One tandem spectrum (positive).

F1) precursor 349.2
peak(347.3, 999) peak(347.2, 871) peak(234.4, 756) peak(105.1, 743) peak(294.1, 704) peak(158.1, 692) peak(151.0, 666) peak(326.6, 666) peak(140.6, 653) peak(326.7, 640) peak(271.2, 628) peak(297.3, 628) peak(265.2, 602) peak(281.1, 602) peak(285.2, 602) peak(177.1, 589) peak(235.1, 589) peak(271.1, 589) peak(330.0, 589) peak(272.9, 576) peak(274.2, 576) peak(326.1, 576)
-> Best ion formula, uncertain: C22H30NaO2+. This ion alone may not settle the call. RT = 367 s

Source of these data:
Source: Cyanobacteria
MS platform: maXis
Preparation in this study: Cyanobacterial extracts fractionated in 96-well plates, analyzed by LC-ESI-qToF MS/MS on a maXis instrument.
Method: LC-ESI-qToF MS/MS, maXis
Title: Cyanobacteria
